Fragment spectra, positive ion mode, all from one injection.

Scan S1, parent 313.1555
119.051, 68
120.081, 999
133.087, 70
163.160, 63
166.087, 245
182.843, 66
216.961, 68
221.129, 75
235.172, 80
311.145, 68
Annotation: [M+H]+ of C18H20N2O3; a weak lead is Phe-Phe, NC(Cc1ccccc1)C(=O)NC(Cc1ccccc1)C(=O)O or something close to it. Likely class: Carboxylic acids and derivatives. Confidence 0.60. tR 2.5 min.
Chance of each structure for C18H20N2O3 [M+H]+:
- 0.39 Phe-Phe, NC(Cc1ccccc1)C(=O)NC(Cc1ccccc1)C(=O)O
- 0.61 not listed
Annotated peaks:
- 120.081 = C8H10N+
- 166.087 = C9H12NO2+
- 221.129 = C12H17N2O2+ (C6H4O lost)

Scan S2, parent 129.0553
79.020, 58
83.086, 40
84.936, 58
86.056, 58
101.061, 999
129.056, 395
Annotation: Ion formula C6H9O3+; adduct and structure open. A better scan would help confirm this. Confidence 0.97. tR 2.5 min.
Chance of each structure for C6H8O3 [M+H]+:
- 0.07 Furaneol, CC1=C(O)C(=O)C(C)O1
- 0.03 2,5-dioxabicyclo[4.1.0]heptane-7-carbaldehyde, O=CC1C2OCCOC12
- 0.90 not listed
Annotated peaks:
- 101.061 = C5H9O2+ (CO lost)
- 129.056 = C6H9O3+ (precursor)

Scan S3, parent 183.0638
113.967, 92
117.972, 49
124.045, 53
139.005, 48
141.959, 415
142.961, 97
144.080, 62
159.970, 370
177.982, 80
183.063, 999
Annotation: Likely inorganic or metal-containing ion. A better scan would help confirm this. Confidence 0.76. tR 2.5 min.

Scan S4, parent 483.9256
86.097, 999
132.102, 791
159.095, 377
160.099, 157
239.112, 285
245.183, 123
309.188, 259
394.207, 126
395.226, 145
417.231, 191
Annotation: By mass alone: 86.097 C5H12N+. tR 2.6 min.

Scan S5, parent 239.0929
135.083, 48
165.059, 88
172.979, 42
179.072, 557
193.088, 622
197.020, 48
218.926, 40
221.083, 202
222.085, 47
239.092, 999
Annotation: Likely formula C12H14O5 ([M+H]+, ion C12H15O5+). A better scan would help confirm this. Confidence 0.91. tR 2.7 min.
Chance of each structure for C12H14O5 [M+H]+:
- 0.32 3-carboxy-4-methyl-5-propylene-2-furanpropanoic acid, CC=Cc1oc(CCC(=O)O)c(C(=O)O)c1C
- 0.13 3,4-dimethyl-5-carboxyethyl-2-furanacrylic acid, Cc1c(C=CC(=O)O)oc(CCC(=O)O)c1C
- 0.03 CC1=CC(=O)C(CC(=O)O)(CC(=O)O)C(C)=C1
- 0.03 CC1=CC=C(C)C(CC(=O)O)(CC(=O)O)C1=O
- 0.49 not listed
Annotated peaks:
- 179.072 = C10H11O3+ (C2H4O2 lost)
- 221.083 = C12H13O4+ (H2O lost)
- 239.092 = C12H15O5+ (precursor)

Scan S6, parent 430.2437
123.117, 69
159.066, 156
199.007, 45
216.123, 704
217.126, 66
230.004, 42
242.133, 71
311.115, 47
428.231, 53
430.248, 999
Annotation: Likely COC(=O)CCC(=O)OCCN1C(C)(C)CC(OC(=O)CCC(=O)OC)CC1(C)C (C21H35NO8, [M+H]+). A better scan would help confirm this. Confidence 0.73. tR 2.7 min.
Chance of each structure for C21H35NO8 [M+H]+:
- 0.73 COC(=O)CCC(=O)OCCN1C(C)(C)CC(OC(=O)CCC(=O)OC)CC1(C)C
- 0.27 not listed
Annotated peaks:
- 123.117 = C9H15+
- 159.066 = C7H11O4+ (piece *CCOC(=O)CCC(=O)OC)
- 216.123 = C10H18NO4+
- 430.248 = C21H36NO8+ (precursor)

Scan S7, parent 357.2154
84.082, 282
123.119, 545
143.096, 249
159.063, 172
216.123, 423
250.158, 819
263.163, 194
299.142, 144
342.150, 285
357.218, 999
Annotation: By mass alone: 84.082 C5H10N+. tR 2.8 min.

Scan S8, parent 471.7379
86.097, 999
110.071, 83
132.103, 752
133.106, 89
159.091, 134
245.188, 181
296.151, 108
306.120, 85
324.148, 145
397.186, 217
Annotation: By mass alone: 132.103 C6H14NO2+, 110.071 C5H8N3+, 86.097 C5H12N+. tR 2.8 min.

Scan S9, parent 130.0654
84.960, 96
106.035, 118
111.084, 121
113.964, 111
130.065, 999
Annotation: Best ion formula, uncertain: C9H8N+. tR 2.9 min.

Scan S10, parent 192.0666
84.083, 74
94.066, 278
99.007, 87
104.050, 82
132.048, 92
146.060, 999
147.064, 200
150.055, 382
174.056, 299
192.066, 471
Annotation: Likely formula C10H9NO3 ([M+H]+, ion C10H10NO3+). Confidence 0.83. tR 2.9 min.
Annotated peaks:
- 94.066 = C6H8N+ (C4H2O3 lost)
- 99.007 = C4H3O3+ (C6H7N lost)
- 104.050 = C7H6N+ (C3H4O3 lost)
- 146.060 = C9H8NO+ (CH2O2 lost)
- 150.055 = C8H8NO2+ (C2H2O lost)
- 174.056 = C10H8NO2+ (H2O lost)
- 192.066 = C10H10NO3+ (precursor)

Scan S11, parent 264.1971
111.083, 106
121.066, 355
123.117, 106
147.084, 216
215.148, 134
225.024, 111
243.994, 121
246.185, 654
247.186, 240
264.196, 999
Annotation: Likely formula C16H25NO2 ([M+H]+, ion C16H26NO2+). tR 3.0 min.

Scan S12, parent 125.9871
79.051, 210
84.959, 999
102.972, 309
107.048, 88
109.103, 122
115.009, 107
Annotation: Probably not a sample metabolite as such: calcium adduct ion, CaC3H4NO2+. A better scan would help confirm this. Confidence 0.58. tR 3.0 min.

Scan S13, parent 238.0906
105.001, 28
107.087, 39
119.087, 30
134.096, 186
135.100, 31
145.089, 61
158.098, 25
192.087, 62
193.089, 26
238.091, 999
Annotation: Likely formula C12H15NO2S ([M+H]+, ion C12H16NO2S+). A better scan would help confirm this. Confidence 0.73. tR 3.0 min.
Chance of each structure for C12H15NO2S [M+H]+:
- 0.22 2-(4-ethylphenyl)-1,3-thiazolidine-4-carboxylic acid, CCc1ccc(C2NC(C(=O)O)CS2)cc1
- 0.03 2-(1-phenylethyl)-1,3-thiazolidine-4-carboxylic acid, CC(c1ccccc1)C1NC(C(=O)O)CS1
- 0.75 not listed
Annotated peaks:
- 105.001 = C3H5O2S+
- 119.087 = C9H11+
- 134.096 = C9H12N+
- 145.089 = C10H11N+•
- 238.091 = C12H16NO2S+ (precursor)

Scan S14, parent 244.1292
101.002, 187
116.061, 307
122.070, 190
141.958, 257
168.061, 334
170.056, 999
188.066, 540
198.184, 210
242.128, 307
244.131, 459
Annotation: Precursor loses C4H8 to 188.066. By mass alone: 170.056 C6H8N3O3+. tR 3.0 min.

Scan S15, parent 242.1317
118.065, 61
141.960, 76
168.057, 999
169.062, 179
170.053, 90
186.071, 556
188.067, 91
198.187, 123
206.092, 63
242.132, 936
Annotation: Tentatively threo-Dihydrobupropion, CC(NC(C)(C)C)C(O)c1cccc(Cl)c1 (C13H20ClNO, [M+H]+). A better scan would help confirm this. Confidence 0.51. tR 3.0 min.
Chance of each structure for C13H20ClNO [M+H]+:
- 0.51 threo-Dihydrobupropion, CC(NC(C)(C)C)C(O)c1cccc(Cl)c1
- 0.49 not listed
Annotated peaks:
- 118.065 = C8H8N+
- 168.057 = C9H11ClN+ (C4H10O lost)
- 242.132 = C13H21ClNO+ (precursor)

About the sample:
Sample origin: Homo sapiens
MS platform: maXis 4G
Preparation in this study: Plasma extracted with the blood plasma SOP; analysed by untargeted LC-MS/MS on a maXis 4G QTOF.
Study design: Blood plasma from a twin cohort with healthy individuals and patients with liver cirrhosis (NAFLD), plus mouse samples from germ-free and specific-pathogen-free animals, profiled by untargeted LC-MS metabolomics. The design supports comparing cirrhosis with healthy plasma.
Material: blood plasma
Clinical group: healthy
Dataset: Nobel twin study blood plasma
Keywords: blood, serum, twins, NAFLD, Cirrhosis
Accession: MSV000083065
